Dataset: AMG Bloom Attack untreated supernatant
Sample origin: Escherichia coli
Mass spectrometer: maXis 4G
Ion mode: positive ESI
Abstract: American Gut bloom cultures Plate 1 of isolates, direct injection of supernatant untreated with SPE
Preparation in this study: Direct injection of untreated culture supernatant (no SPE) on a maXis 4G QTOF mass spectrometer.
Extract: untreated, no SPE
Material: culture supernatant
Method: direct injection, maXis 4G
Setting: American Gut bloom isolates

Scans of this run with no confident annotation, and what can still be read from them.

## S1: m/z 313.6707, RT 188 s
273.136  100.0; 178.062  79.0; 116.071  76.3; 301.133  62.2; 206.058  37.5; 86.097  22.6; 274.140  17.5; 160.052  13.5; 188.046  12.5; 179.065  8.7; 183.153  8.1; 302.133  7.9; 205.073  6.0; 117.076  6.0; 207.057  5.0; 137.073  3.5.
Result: Small ions: 86.097 C5H12N+. Formula: undetermined. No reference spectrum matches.

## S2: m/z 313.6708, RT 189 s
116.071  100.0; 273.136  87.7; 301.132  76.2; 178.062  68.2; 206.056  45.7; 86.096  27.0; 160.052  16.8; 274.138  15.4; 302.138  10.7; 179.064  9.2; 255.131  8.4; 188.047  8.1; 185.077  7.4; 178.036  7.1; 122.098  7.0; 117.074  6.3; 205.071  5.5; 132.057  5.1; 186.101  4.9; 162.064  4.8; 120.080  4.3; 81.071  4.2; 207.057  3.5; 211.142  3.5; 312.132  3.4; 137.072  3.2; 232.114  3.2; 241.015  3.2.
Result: Small ions: 86.096 C5H12N+. Formula: undetermined. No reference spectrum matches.

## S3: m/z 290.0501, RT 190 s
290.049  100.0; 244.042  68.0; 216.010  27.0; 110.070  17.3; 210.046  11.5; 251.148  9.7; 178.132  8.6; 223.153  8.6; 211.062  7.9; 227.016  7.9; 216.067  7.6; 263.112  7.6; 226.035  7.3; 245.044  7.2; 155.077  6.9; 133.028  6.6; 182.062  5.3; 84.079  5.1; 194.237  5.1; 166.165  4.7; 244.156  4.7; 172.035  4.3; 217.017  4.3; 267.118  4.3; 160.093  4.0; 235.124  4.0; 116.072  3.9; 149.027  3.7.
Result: Ion formula C14H12NO4S+; adduct and structure open. This scan alone may not settle the call.

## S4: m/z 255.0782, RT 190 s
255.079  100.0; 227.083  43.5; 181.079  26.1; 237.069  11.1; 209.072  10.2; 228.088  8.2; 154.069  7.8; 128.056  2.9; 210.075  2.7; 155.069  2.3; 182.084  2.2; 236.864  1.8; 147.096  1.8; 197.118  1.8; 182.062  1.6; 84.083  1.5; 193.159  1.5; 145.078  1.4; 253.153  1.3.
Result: Ion C14H11N2O3+, likely [M+H]+ of C14H10N2O3; structure open. This scan alone may not settle the call.
Assigned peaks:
- 209.072 C13H9N2O+ loss of CH2O2
- 227.083 C13H11N2O2+ loss of CO
- 255.079 precursor

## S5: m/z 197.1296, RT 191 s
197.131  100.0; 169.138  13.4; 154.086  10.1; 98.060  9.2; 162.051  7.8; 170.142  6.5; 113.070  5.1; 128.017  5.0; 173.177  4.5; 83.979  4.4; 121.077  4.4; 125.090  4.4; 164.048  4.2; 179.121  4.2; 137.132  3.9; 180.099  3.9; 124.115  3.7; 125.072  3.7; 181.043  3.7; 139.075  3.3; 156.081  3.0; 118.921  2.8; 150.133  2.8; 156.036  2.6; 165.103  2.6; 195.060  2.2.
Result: Precursor loses CH4O to 165.103. Small ions: 125.072 C6H9N2O+. Formula: undetermined. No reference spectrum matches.

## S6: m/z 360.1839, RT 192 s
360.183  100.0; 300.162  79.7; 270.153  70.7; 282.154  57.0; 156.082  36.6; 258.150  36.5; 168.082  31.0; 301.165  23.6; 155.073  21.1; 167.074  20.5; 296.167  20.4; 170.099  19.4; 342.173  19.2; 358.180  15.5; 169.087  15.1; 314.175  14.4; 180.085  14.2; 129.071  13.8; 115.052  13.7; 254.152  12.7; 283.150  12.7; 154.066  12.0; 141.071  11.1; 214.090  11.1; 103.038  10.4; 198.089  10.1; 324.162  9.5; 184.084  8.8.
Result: Tentative composition C20H26NO5+. This scan alone may not settle the call.

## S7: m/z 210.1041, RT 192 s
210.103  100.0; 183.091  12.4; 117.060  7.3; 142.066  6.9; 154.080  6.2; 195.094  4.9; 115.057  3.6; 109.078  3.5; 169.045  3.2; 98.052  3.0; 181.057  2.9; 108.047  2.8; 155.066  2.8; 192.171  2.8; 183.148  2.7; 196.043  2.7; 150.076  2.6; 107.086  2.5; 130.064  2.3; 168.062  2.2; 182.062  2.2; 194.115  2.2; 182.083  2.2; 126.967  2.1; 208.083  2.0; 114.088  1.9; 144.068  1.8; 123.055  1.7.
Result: Tentative composition C13H12N3+. This scan alone may not settle the call.

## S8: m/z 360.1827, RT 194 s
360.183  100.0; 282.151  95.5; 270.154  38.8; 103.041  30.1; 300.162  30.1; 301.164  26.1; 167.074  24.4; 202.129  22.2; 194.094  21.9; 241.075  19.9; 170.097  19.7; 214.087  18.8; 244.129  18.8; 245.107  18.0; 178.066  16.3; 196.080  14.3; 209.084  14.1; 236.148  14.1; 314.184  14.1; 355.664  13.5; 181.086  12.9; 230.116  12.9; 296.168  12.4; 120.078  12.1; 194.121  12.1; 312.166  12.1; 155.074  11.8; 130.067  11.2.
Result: Ion formula C20H26NO5+; adduct and structure open. This scan alone may not settle the call.

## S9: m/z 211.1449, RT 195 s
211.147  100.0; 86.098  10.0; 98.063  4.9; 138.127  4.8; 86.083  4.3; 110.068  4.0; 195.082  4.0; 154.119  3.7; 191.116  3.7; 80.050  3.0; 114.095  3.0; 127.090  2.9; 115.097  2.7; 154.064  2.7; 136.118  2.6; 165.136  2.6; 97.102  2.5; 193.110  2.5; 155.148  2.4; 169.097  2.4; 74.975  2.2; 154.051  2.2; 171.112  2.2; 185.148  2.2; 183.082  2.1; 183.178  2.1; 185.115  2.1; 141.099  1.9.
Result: Precursor loses C3H6 to 169.097. Small ions: 138.127 C9H16N+, 97.102 C7H13+, 86.098 C5H12N+, 80.050 C5H6N+. Formula: undetermined. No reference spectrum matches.

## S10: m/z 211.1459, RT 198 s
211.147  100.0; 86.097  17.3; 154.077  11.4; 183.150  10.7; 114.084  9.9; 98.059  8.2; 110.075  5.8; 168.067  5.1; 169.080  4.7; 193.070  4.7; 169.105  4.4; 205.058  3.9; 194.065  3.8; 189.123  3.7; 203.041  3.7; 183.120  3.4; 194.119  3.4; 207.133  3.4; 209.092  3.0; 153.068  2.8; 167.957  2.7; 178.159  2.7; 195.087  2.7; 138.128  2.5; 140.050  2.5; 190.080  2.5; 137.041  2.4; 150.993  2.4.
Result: Precursor loses NH3 to 194.119, CO to 183.150. Small ions: 86.097 C5H12N+. Formula: undetermined. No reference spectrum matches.

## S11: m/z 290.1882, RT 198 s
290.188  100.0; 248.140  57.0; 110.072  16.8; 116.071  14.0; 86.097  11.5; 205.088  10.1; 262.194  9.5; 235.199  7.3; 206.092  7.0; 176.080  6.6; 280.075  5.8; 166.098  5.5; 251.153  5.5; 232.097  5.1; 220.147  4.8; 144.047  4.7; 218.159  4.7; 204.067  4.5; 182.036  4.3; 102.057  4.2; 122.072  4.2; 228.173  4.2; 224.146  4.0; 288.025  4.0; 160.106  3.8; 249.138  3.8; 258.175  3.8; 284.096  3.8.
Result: Ion C16H24N3O2+, likely [M+H]+ of C16H23N3O2; structure open. This scan alone may not settle the call.
Assigned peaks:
- 86.097 C5H12N+
- 110.072 C5H8N3+ loss of C11H16O2
- 116.071 C5H10NO2+ loss of C11H14N2
- 122.072 C6H8N3+ loss of C10H16O2
- 166.098 C8H12N3O+ loss of C8H12O
- 248.140 C13H18N3O2+ loss of C3H6
- 262.194 C15H24N3O+ loss of CO
- 290.188 precursor

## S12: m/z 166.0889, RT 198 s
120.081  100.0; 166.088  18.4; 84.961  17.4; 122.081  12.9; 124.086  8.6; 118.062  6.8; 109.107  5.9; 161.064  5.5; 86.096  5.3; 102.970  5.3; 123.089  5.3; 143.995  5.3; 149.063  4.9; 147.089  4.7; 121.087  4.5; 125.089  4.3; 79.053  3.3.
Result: Formula: undetermined. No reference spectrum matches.

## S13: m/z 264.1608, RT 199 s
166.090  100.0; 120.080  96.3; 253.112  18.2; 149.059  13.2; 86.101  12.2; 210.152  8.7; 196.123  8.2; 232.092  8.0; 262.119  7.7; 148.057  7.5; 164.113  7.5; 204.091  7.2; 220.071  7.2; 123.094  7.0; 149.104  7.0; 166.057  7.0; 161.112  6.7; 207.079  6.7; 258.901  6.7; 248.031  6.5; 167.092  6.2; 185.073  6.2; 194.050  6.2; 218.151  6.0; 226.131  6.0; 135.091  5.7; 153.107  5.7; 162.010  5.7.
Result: Ion formula C15H22NO3+; adduct and structure open.

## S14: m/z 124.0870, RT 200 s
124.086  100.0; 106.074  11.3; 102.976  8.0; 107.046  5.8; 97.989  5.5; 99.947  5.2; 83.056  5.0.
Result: Tentative composition C6H10N3+.

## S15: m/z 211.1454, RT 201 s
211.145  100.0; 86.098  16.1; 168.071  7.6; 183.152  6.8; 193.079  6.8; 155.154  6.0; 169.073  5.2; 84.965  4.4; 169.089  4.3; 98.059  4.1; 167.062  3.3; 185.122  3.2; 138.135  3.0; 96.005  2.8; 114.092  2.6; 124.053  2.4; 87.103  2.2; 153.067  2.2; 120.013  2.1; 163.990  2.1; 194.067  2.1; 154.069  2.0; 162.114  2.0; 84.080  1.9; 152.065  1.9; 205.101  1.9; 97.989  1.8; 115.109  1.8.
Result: Tentative composition C11H19N2O2+.

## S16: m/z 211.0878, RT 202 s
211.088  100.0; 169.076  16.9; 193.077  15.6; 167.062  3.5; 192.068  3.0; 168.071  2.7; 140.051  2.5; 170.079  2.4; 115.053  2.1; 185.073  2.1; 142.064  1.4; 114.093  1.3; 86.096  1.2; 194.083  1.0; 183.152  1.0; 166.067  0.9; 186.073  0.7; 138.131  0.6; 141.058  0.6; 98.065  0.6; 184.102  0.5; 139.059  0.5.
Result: Ion C13H11N2O+, likely [M+H]+ of C13H10N2O; structure open. This scan alone may not settle the call.
Assigned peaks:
- 140.051 C10H6N+ loss of C3H5NO
- 169.076 C11H9N2+ loss of C2H2O
- 192.068 C13H8N2+•
- 193.077 C13H9N2+ loss of H2O
- 211.088 precursor
Structure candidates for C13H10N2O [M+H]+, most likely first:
- 1-acetyl beta carboline, CC(=O)c1nccc2c1[nH]c1ccccc12, p=0.38
- something else, p=0.62

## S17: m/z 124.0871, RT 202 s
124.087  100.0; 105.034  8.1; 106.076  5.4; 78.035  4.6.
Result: Ion C6H10N3+, likely [M+H]+ of C6H9N3; structure open.

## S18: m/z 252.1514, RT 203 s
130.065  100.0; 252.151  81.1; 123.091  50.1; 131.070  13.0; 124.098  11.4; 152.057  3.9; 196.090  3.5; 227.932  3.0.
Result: Ion C16H18N3+, likely [M+H]+ of C16H17N3; structure open. This scan alone may not settle the call.
Assigned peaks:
- 123.091 C7H11N2+ loss of C9H7N
- 130.065 C9H8N+ loss of C7H10N2
- 252.151 precursor

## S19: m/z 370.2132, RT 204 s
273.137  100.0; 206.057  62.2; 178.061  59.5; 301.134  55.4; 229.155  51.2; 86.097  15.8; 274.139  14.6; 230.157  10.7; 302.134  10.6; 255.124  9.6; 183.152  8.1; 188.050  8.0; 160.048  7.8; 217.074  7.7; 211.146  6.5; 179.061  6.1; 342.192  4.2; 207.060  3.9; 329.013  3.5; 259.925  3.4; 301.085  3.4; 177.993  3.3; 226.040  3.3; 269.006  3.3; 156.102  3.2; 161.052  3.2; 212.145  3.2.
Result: Small ions: 86.097 C5H12N+. Candidate ion formulas, none certain: C21H28N3O3+ (score 0.43, explains 58%). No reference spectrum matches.
